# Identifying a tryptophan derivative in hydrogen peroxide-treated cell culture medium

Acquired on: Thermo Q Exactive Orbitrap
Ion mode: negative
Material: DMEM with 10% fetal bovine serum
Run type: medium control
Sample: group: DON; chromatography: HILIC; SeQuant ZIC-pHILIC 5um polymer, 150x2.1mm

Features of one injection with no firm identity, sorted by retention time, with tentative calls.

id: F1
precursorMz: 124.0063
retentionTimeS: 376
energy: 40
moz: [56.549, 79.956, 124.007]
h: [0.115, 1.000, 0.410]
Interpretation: Reads as inorganic or metal-containing ion. This scan alone may not settle the call. Confidence 0.78.

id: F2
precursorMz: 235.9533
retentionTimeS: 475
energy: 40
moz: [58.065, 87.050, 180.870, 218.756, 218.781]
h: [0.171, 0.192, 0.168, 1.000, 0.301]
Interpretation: Reads as inorganic or metal-containing ion. Confidence 0.65.

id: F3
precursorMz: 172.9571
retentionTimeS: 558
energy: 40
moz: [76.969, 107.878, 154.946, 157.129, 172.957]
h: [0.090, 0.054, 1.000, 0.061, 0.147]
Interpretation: Reads as inorganic or metal-containing ion. Confidence 0.65.

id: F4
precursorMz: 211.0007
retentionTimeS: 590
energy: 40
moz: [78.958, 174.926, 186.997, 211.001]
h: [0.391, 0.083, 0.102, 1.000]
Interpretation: Tentative composition C5H8O7P-. This scan alone may not settle the call.

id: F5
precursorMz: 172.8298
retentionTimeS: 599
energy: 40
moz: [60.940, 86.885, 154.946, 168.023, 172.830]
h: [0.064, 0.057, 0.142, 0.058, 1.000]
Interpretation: Reads as inorganic or metal-containing ion. Confidence 0.65.

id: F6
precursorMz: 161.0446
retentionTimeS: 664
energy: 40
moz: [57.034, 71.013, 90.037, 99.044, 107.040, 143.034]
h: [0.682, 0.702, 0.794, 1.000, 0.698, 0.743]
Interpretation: Ion formula C6H9O5-; adduct and structure open. This scan alone may not settle the call.

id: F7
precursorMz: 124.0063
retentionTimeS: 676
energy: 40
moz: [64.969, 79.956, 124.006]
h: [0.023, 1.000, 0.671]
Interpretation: Reads as inorganic or metal-containing ion. This scan alone may not settle the call. Confidence 0.77.

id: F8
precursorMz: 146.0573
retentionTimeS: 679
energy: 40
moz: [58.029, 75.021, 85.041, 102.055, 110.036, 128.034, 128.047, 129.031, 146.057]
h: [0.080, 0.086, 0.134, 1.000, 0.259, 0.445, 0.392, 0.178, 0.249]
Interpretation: Ion C4H8N3O3-, likely [M-H]- of C4H9N3O3; structure open.

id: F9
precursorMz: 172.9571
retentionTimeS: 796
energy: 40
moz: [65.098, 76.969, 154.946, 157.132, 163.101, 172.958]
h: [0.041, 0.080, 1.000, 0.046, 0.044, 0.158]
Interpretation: Reads as inorganic or metal-containing ion. Confidence 0.65.

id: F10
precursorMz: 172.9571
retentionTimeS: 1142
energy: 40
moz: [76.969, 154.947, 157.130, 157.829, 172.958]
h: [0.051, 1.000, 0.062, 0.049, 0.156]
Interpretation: Reads as inorganic or metal-containing ion. Confidence 0.65.

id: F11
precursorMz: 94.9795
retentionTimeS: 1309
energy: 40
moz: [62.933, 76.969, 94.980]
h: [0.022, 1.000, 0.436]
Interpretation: Reads as inorganic or metal-containing ion. Confidence 0.65.

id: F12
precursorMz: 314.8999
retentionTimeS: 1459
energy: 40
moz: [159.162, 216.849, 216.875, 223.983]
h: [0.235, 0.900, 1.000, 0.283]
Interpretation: Reads as inorganic or metal-containing ion. Confidence 0.65.

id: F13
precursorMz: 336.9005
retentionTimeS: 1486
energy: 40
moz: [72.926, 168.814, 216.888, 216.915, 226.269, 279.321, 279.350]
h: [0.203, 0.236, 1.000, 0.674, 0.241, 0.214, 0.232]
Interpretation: Reads as inorganic or metal-containing ion. Confidence 0.65. The spectrum may be mixed.

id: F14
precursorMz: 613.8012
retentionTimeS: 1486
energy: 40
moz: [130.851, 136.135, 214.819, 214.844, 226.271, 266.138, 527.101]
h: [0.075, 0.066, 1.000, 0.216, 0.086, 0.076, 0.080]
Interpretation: Reads as inorganic or metal-containing ion. Confidence 0.65.

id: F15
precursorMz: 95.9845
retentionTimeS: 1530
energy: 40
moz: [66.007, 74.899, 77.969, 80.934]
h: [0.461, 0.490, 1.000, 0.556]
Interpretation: Reads as inorganic or metal-containing ion. Confidence 0.65.

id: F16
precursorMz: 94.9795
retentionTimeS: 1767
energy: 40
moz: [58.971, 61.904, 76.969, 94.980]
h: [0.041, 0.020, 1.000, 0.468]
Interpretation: Reads as inorganic or metal-containing ion. Confidence 0.65.
